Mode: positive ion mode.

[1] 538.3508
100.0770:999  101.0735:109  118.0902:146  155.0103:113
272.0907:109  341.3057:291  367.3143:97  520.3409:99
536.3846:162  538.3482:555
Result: Tentative composition C26H53NO8P+. Likely class: Glycerophospholipids. Estimated probability 0.87. It comes off at 6.7 min.
Candidates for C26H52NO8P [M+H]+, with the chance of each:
0.43 CCCCCCCCCCCCCCCCCC(=O)OCC(O)COP(=O)(O)OCCNC(=O)CC
0.57 none of these
Annotated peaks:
100.0770: C5H10NO+
155.0103: C3H8O5P+
341.3057: C21H41O3+
520.3409: C26H51NO7P+
538.3482: C26H53NO8P+ (precursor)

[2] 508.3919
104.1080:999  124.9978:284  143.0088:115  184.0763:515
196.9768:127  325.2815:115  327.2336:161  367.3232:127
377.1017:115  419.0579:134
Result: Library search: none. No confident formula. Fragments with one fitting formula: 104.1080 C5H14NO+. Possible markers: 104.1080 (choline). It comes off at 6.8 min.

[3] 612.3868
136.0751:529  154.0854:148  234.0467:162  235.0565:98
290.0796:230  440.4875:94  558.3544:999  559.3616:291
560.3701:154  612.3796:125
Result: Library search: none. No confident formula. Precursor loses 3 H2O to 558.3544. It comes off at 6.8 min.

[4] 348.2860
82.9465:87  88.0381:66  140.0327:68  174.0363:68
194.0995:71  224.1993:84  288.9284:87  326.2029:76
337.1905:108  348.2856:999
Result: The ion is C20H39NNaO2+. This ion alone may not settle the call. It comes off at 6.8 min.

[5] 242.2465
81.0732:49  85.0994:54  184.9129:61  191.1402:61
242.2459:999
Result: Tentative composition C15H32NO+. This scan alone may not settle the call. It comes off at 6.8 min.

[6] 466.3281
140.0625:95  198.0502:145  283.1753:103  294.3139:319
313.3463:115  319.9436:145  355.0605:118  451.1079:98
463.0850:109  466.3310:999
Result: The ion is C23H49NO6P+. This scan alone may not settle the call. It comes off at 6.8 min.

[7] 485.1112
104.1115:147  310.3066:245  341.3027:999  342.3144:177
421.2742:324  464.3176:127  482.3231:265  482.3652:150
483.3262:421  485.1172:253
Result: Tentative composition C23H21F3N2NaO3S+. This ion alone may not settle the call. Much of the strong signal is not assigned to this ion. It comes off at 6.8 min.

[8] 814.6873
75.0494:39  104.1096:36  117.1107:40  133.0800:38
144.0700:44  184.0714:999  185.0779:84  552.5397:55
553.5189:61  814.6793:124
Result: The ion is C47H94N2O6P+. The selected precursor is its M+1 isotope peak. It comes off at 6.8 min.

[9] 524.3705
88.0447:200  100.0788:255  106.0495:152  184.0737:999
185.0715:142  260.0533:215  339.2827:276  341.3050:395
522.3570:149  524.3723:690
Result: Tentative composition C26H55NO7P+. Likely class: Glycerophospholipids. Estimated probability 0.84. It comes off at 6.9 min.
Annotated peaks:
106.0495: C3H8NO3+
184.0737: C5H15NO4P+
341.3050: C21H41O3+
524.3723: C26H55NO7P+ (precursor)

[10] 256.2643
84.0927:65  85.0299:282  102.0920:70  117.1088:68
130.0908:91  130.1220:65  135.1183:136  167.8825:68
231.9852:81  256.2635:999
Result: The ion is C16H34NO+. This scan alone may not settle the call. It comes off at 6.9 min.

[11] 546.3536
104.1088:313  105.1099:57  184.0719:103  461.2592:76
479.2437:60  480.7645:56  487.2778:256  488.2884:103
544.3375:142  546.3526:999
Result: The ion is C26H54NNaO7P+. It comes off at 7.0 min.

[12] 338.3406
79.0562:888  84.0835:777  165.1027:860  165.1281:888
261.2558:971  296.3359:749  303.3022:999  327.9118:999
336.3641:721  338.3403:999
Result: Tentative composition C22H44NO+. This scan alone may not settle the call. It comes off at 7.0 min.

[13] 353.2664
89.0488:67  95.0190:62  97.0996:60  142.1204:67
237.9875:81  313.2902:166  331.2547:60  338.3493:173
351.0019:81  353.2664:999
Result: Tentative composition C21H37O4+. This scan alone may not settle the call. It comes off at 7.0 min.

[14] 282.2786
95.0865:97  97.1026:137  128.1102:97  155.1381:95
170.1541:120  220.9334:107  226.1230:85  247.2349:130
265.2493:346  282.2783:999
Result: Tentative composition C18H36NO+. It comes off at 7.1 min.

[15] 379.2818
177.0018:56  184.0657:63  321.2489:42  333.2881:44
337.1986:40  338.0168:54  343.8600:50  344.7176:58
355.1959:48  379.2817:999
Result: Tentative composition C23H39O4+. This scan alone may not settle the call. It comes off at 7.2 min.

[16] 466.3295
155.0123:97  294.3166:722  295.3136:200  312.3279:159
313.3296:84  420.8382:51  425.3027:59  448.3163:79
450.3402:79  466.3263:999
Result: Likely the lipid LPE O-18:1 (C23H48NO6P, [M+H]+). Estimated probability 0.72. It comes off at 7.3 min.
Annotated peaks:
294.3166: C20H40N+
312.3279: C20H42NO+
425.3027: C21H46O6P+
448.3163: C23H47NO5P+
466.3263: C23H49NO6P+ (precursor)

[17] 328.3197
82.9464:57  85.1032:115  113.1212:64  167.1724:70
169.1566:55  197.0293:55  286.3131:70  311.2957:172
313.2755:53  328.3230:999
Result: Likely formula C20H41NO2 ([M+H]+, ion C20H42NO2+). It comes off at 7.3 min.

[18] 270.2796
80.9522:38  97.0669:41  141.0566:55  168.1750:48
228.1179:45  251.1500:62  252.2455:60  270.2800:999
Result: Tentative composition C17H36NO+. This scan alone may not settle the call. It comes off at 7.3 min.

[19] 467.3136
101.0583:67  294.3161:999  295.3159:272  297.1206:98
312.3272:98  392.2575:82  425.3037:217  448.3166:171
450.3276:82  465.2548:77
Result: Tentative composition C23H48O7P+. It comes off at 7.3 min.

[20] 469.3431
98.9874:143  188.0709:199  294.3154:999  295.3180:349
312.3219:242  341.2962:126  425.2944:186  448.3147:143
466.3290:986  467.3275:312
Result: The ion is C29H45N2O3+. This scan alone may not settle the call. It comes off at 7.3 min.

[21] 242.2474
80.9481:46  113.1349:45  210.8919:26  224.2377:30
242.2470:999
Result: Tentative composition C15H32NO+. It comes off at 7.4 min.

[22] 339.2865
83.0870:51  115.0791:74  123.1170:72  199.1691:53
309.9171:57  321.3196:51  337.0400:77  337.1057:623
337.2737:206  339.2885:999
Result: The ion is C19H40NaO3+. This ion alone may not settle the call. It comes off at 7.4 min.

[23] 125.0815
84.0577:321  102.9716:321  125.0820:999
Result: Tentative composition C5H9N4+. This scan alone may not settle the call. It comes off at 7.4 min.

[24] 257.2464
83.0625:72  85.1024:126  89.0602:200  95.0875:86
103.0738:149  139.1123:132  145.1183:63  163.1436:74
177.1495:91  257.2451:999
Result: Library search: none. No confident formula. Fragments with one fitting formula: 89.0602 C4H9O2+. Possible markers: 89.0602 (polyethylene glycol unit). It comes off at 7.5 min.

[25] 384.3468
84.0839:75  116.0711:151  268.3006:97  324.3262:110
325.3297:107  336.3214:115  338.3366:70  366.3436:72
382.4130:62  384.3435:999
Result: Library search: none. No confident formula. Precursor loses C2H4O2 to 324.3262. Fragments with one fitting formula: 116.0711 C5H10NO2+. It comes off at 7.5 min.

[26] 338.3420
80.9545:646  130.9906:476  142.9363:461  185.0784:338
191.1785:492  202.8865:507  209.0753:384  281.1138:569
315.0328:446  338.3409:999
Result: Tentative composition C22H44NO+. This scan alone may not settle the call. It comes off at 7.6 min.

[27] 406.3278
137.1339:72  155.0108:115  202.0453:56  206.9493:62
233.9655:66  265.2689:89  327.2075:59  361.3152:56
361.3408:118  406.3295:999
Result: Tentative composition C23H45NNaO3+. This ion alone may not settle the call. It comes off at 7.6 min.

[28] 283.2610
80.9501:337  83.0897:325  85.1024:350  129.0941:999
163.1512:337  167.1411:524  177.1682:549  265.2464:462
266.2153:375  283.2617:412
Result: Tentative composition C18H35O2+. This scan alone may not settle the call. Much of the strong signal is not assigned to this ion. It comes off at 7.6 min.

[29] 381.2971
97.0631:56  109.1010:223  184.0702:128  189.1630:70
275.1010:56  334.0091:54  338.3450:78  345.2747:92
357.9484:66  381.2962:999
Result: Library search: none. No confident formula. Precursor loses 2 H2O to 345.2747. Fragments with one fitting formula: 109.1010 C8H13+. It comes off at 7.7 min.

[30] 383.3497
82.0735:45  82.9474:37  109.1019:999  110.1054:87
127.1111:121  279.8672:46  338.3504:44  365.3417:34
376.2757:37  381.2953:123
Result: The ion is C24H47O3+. This scan alone may not settle the call. Estimated probability 0.93. It comes off at 7.7 min.
Annotated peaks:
109.1019: C8H13+
127.1111: C8H15O+

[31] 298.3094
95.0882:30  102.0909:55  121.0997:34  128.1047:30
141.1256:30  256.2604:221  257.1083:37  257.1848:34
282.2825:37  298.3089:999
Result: Tentative composition C19H40NO+. It comes off at 7.8 min.

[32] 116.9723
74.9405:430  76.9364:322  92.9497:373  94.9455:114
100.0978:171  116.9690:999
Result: Reads as inorganic or metal-containing ion. Estimated probability 0.80. It comes off at 7.8 min.

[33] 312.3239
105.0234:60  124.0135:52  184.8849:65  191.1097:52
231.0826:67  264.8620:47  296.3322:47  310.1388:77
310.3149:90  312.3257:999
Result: Tentative composition C20H42NO+. This scan alone may not settle the call. It comes off at 7.9 min.

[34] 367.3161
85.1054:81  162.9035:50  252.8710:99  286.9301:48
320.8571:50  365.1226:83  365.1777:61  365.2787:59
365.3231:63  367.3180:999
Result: Tentative composition C21H44NaO3+. This scan alone may not settle the call. It comes off at 8.0 min.

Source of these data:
Organism: Homo sapiens
Acquired on: impact
Extract: ethanol-water (9:1)
Material: feces
Clinical group: healthy
Time: day 24
Method: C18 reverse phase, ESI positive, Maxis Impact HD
Study: Malawi Legume Study
